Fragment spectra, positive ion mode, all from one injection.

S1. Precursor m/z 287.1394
strong (>30%): 269.1284 [C16H17N2O2+ loss of H2O] 287.1391 [precursor]
medium (5-30%): 86.0957 [C5H12N+] 105.0690 121.0650 [C8H9O+ loss of C8H10N2O2] 151.0753 [C9H11O2+ loss of C7H8N2O] 160.0756 [C10H10NO+ loss of C6H9NO2] 199.1239 [C13H15N2+ loss of C3H4O3] 241.1339 [C15H17N2O+ loss of CH2O2] 259.1448 [C15H19N2O2+ loss of CO]
Interpretation: C16H19N2O3+; most likely C16H18N2O3 as [M+H]+. No structure assigned. A better scan would help confirm this. Confidence 0.77. Observed at 9.8 min.

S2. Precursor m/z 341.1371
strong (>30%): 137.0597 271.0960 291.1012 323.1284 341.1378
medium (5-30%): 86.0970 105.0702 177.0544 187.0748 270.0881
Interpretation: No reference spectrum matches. Ranked ion formulas (unconfirmed): C15H22ClN4O3+, score 0.15; C12H25N2O7S+, score 0.12. Small ions: 105.0702 C8H9+, 86.0970 C5H12N+. Commonly read as 86.0970 (leucine or isoleucine immonium), though other structures fit. Observed at 9.8 min.

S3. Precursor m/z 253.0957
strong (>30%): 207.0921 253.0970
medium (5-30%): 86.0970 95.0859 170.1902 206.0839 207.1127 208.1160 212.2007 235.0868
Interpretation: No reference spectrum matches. Ranked ion formulas (unconfirmed): C7H17N4O4S+, score 0.22. Mass differences fit H2O to 235.0868. Small ions: 95.0859 C7H11+, 86.0970 C5H12N+. Commonly read as 86.0970 (leucine or isoleucine immonium), though other structures fit. Observed at 9.8 min.

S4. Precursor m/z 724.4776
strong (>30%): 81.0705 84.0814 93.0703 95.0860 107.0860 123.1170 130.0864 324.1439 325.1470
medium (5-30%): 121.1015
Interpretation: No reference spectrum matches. Ranked ion formulas (unconfirmed): C43H66NO8+, score 0.66. If right, neutral C43H65NO8, [M+H]+. Under C43H66NO8+: fragments: 324.1439 C16H22NO6+, 130.0864 C6H12NO2+, 123.1170 C9H15+, 121.1015 C9H13+, 107.0860 C8H11+, 95.0860 C7H11+, 93.0703 C7H9+, 84.0814 C5H10N+, 81.0705 C6H9+. Observed at 9.9 min.

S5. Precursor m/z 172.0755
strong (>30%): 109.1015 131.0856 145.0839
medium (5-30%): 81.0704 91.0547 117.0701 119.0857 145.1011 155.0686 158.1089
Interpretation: Best ion formula, uncertain: C11H10NO+. Possibly formed in the source. Much of the strong signal is not assigned to this ion. Observed at 9.9 min.

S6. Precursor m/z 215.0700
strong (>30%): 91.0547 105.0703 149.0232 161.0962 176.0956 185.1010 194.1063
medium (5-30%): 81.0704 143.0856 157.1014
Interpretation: Best ion formula, uncertain: C13H11O3+. Much of the strong signal is not assigned to this ion. Observed at 9.9 min.

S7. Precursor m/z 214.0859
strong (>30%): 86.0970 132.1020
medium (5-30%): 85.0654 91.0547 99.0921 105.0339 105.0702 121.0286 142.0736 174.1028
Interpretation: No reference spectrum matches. Formula: undetermined. Small ions: 132.1020 C6H14NO2+, 105.0702 C8H9+, 99.0921 C5H11N2+, 91.0547 C7H7+, 86.0970 C5H12N+, 85.0654 C5H9O+. Commonly read as 86.0970 (leucine or isoleucine immonium), though other structures fit. Observed at 9.9 min.

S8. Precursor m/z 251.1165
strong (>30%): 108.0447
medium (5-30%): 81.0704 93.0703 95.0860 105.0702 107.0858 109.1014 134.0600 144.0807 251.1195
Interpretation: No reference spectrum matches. Formula: undetermined. Small ions: 144.0807 C10H10N+, 109.1014 C8H13+, 108.0447 C6H6NO+, 107.0858 C8H11+, 105.0702 C8H9+, 95.0860 C7H11+, 93.0703 C7H9+, 81.0704 C6H9+. Observed at 10.0 min.

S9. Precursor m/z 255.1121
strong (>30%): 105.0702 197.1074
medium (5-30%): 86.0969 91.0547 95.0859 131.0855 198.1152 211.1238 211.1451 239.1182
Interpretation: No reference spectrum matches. Ranked ion formulas (unconfirmed): C15H15N2O2+, score 0.25. Mass differences fit CO2 to 211.1238. Small ions: 131.0855 C10H11+, 105.0702 C8H9+, 95.0859 C7H11+, 91.0547 C7H7+, 86.0969 C5H12N+. Commonly read as 86.0969 (leucine or isoleucine immonium), though other structures fit. Observed at 10.1 min.

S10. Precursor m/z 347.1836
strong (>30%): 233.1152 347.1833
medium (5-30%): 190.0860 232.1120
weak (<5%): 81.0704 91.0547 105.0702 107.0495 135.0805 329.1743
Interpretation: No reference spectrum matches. Formula: undetermined. Small ions: 135.0805 C9H11O+, 107.0495 C7H7O+, 105.0702 C8H9+, 91.0547 C7H7+, 81.0704 C6H9+. Observed at 10.1 min.

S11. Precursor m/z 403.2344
strong (>30%): 120.0810 [C8H10N+] 211.1441 [C11H19N2O2+ loss of C10H12N2O2]
medium (5-30%): 86.0970 [C5H12N+] 143.0814 [C6H11N2O2+] 157.0970 [C7H13N2O2+] 183.1493 [C10H19N2O+] 239.1390 [C12H19N2O3+ loss of C9H12N2O] 274.2745 358.2126 [C20H28N3O3+ loss of CH3NO]
weak (<5%): 259.1444 [C15H19N2O2+ loss of C6H12N2O2]
Interpretation: Best ion formula, uncertain: C21H31N4O4+. Confidence 0.60. Observed at 10.1 min.

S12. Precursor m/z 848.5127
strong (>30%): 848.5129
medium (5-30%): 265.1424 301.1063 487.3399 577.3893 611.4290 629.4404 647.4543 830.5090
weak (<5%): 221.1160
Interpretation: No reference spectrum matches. Formula: undetermined. Observed at 10.1 min.

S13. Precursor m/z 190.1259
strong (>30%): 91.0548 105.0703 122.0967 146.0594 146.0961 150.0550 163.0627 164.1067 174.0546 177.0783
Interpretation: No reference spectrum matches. Formula: undetermined. Observed at 10.2 min.

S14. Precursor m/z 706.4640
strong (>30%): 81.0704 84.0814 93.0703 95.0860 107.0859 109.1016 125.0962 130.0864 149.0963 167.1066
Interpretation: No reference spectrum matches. Ranked ion formulas (unconfirmed): C38H64N3O9+, score 0.50; C36H69NO10P+, score 0.40. Small ions: 149.0963 C10H13O+, 130.0864 C6H12NO2+, 125.0962 C8H13O+, 109.1016 C8H13+, 107.0859 C8H11+, 95.0860 C7H11+, 93.0703 C7H9+, 84.0814 C5H10N+, 81.0704 C6H9+. Commonly read as 84.0814 (lysine or pipecolate immonium), though other structures fit. Observed at 10.2 min.

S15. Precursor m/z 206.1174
strong (>30%): 84.9603 190.0322 190.0862 [C11H12NO2+ loss of CH4]
medium (5-30%): 121.0651 [C8H9O+ loss of C4H7NO] 143.9968 148.1205 149.0599 [C9H9O2+ loss of C3H7N] 152.0342 162.0908 [C10H12NO+ loss of C2H4O] 166.1056
Interpretation: C12H16NO2+; most likely C12H15NO2 as [M+H]+. No structure assigned. Confidence 0.90. Observed at 10.2 min.
Possible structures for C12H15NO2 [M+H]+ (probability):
- Dehydrosalsolidine, COc1cc2c(cc1OC)C(C)=NCC2 (0.14)
- 6,7-dimethoxy-3-methyl-3,4-dihydroisoquinoline, COc1cc2c(cc1OC)CC(C)N=C2 (0.03)
- other (0.83)

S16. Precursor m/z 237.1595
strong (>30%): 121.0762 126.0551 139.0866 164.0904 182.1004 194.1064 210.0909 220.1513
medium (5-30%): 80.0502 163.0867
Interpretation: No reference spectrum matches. Formula: undetermined. Small ions: 139.0866 C7H11N2O+, 126.0551 C6H8NO2+, 121.0762 C7H9N2+. Observed at 10.3 min.

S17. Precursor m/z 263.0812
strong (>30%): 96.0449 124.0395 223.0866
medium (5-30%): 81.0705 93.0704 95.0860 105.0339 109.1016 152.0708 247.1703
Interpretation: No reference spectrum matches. Ranked ion formulas (unconfirmed): C16H11N2O2+, score 0.66. Under C16H11N2O2+: assigned ions: 124.0395 C6H6NO2+, 105.0339 C7H5O+. Observed at 10.3 min.

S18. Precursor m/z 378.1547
strong (>30%): 79.0549 [C6H7+] 91.0548 [C7H7+] 93.0704 [C7H9+] 135.0805 [C9H11O+] 218.1177 [C13H16NO2+ loss of C6H8O5]
medium (5-30%): 105.0703 [C8H9+] 107.0496 [C7H7O+] 146.0600 [C9H8NO+] 236.1283 [C13H18NO3+ loss of C6H6O4] 362.1598
Interpretation: Best ion formula, uncertain: C19H24NO7+. Confidence 0.84. Observed at 10.4 min.

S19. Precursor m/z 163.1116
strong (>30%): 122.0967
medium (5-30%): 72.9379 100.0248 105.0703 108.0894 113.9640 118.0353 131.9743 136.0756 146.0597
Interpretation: C11H15O+; most likely C11H14O as [M+H]+. No structure assigned. Much of the strong signal is not assigned to this ion. Observed at 10.4 min.

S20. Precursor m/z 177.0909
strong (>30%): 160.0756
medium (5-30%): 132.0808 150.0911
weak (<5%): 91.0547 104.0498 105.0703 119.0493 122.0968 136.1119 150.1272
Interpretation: Best ion formula, uncertain: C11H13O2+. Much of the strong signal is not assigned to this ion. Observed at 10.4 min.

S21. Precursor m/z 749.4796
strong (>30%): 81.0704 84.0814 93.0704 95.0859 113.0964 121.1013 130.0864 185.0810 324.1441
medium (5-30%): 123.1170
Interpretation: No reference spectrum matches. Ranked ion formulas (unconfirmed): C37H69N2O13+, score 0.27. Small ions: 130.0864 C6H12NO2+, 123.1170 C9H15+, 121.1013 C9H13+, 113.0964 C7H13O+, 95.0859 C7H11+, 93.0704 C7H9+, 84.0814 C5H10N+, 81.0704 C6H9+. Commonly read as 84.0814 (lysine or pipecolate immonium), though other structures fit. Observed at 10.5 min.

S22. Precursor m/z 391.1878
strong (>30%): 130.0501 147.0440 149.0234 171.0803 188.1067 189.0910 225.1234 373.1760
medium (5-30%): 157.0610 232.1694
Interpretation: Likely metal adduct ion. Confidence 0.53. Observed at 10.5 min.

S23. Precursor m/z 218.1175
strong (>30%): 91.0547 [C7H7+ loss of C6H9NO2] 93.0704 [C7H9+ loss of C6H7NO2] 105.0703 [C8H9+ loss of C5H7NO2] 107.0859 [C8H11+ loss of C5H5NO2] 119.0857 [C9H11+ loss of C4H5NO2] 131.0856 [C10H11+ loss of C3H5NO2] 145.1012 [C11H13+ loss of C2H3NO2] 159.1168 [C12H15+ loss of CHNO2] 190.0735 201.1637
Interpretation: The ion is C13H16NO2+. Confidence 1.00. Observed at 10.6 min.
Possible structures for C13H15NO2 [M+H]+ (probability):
- Glutethimide, CCC1(c2ccccc2)CCC(=O)NC1=O (0.12)
- other (0.88)

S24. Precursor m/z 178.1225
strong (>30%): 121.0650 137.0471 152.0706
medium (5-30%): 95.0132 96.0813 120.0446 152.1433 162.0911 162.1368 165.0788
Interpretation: Best ion formula, uncertain: C11H16NO+. Much of the strong signal is not assigned to this ion. Observed at 10.6 min.

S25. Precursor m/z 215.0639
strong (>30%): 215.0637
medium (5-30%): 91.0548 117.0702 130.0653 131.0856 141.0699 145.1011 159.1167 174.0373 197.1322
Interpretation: Best ion formula, uncertain: C12H11N2S+. This spectrum alone may not be enough to confirm it. Observed at 10.6 min.

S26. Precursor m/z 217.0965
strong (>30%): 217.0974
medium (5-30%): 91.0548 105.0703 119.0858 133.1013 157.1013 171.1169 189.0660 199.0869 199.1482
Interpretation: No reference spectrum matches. Ranked ion formulas (unconfirmed): C12H13N2O2+, score 0.71. Under C12H13N2O2+: assigned ions: 199.0869 C12H11N2O+, 189.0660 C10H9N2O2+, 133.1013 C10H13+, 119.0858 C9H11+, 105.0703 C8H9+, 91.0548 C7H7+. Mass differences fit H2O to 199.0869, C2H4 to 189.0660. Observed at 10.6 min.

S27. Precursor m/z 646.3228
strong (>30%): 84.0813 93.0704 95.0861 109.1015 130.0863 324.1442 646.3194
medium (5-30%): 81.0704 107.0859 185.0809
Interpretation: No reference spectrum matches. Ranked ion formulas (unconfirmed): C34H48NO11+, score 0.47. Small ions: 130.0863 C6H12NO2+, 109.1015 C8H13+, 107.0859 C8H11+, 95.0861 C7H11+, 93.0704 C7H9+, 84.0813 C5H10N+, 81.0704 C6H9+. Commonly read as 84.0813 (lysine or pipecolate immonium), though other structures fit. Observed at 10.7 min.

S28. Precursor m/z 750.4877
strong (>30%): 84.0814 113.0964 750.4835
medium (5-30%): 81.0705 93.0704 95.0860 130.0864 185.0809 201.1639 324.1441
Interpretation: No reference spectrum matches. Formula: undetermined. Small ions: 130.0864 C6H12NO2+, 113.0964 C7H13O+, 95.0860 C7H11+, 93.0704 C7H9+, 84.0814 C5H10N+, 81.0705 C6H9+. Commonly read as 84.0814 (lysine or pipecolate immonium), though other structures fit. Observed at 10.7 min.

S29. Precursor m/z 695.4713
strong (>30%): 81.0704 [C6H9+] 95.0860 [C7H11+] 107.0859 [C8H11+] 109.1015 [C8H13+] 123.0807 [C8H11O+] 123.1171 [C9H15+] 125.0963 [C8H13O+] 129.0912 [C7H13O2+] 153.0910 [C9H13O2+] 169.1223 [C10H17O2+]
Interpretation: Best ion formula, uncertain: C39H67O10+. Confidence 0.79. Observed at 10.8 min.
Possible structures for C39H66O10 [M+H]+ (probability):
- CC1CC(C)C(O)(CO)OC1C1CC(C)C(C2(C)CCC(C3(C)CC(C)C4(OC(CC5CCC(C)C(C(C)C(=O)O)O5)CCC4C)O3)O2)O1 (0.06)
- COC1CC(CC2CCC(C)C(C(C)C(=O)O)O2)OC2(OC(C)(C3CCC(C)(C4OC(C5OC(O)C(C)CC5C)CC4C)O3)CC2C)C1C (0.05)
- CC(=CC(C)C(=O)O)CCC(O)CC1CC(O)C(C)C2(O1)OC(C)(C1CCC(C)(C3OC(C4OC(CO)C(C)CC4C)CC3C)O1)CC2C (0.04)
- other (0.85)

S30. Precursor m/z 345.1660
strong (>30%): 79.0549 [C6H7+] 81.0705 [C6H9+] 91.0547 [C7H7+] 93.0703 [C7H9+] 95.0860 [C7H11+] 105.0702 [C8H9+] 107.0859 [C8H11+] 119.0857 [C9H11+] 121.1015 [C9H13+] 329.2474
Interpretation: C18H26NaO5+; most likely C18H26O5 as [M+Na]+. No structure assigned. Confidence 0.76. Observed at 10.8 min.

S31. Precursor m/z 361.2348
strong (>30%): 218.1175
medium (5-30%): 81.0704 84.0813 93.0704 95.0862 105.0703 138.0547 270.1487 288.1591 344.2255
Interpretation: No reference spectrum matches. Formula: undetermined. Small ions: 138.0547 C7H8NO2+, 105.0703 C8H9+, 95.0862 C7H11+, 93.0704 C7H9+, 84.0813 C5H10N+, 81.0704 C6H9+. Observed at 10.8 min.

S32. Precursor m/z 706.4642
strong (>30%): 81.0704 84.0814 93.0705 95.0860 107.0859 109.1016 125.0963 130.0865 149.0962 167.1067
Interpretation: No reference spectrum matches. Ranked ion formulas (unconfirmed): C36H69NO10P+, score 0.56; C38H64N3O9+, score 0.10. Under C36H69NO10P+: peaks explained: 167.1067 C10H15O2+, 149.0962 C10H13O+, 130.0865 C6H12NO2+, 125.0963 C8H13O+, 109.1016 C8H13+, 107.0859 C8H11+, 95.0860 C7H11+, 93.0705 C7H9+, 84.0814 C5H10N+, 81.0704 C6H9+. Observed at 10.9 min.

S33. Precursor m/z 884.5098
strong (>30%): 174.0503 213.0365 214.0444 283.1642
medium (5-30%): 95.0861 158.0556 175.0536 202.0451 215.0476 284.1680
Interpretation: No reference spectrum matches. Formula: undetermined. Small ions: 95.0861 C7H11+. Observed at 10.9 min.

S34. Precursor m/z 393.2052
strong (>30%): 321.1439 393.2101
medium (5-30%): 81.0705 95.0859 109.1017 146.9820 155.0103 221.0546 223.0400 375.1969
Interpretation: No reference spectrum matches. Formula: undetermined. Small ions: 109.1017 C8H13+, 95.0859 C7H11+, 81.0705 C6H9+. Observed at 11.0 min.

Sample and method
Mass spectrometer: Q Exactive
Medium: YMS
Extract: methanol
Run type: medium control
Study: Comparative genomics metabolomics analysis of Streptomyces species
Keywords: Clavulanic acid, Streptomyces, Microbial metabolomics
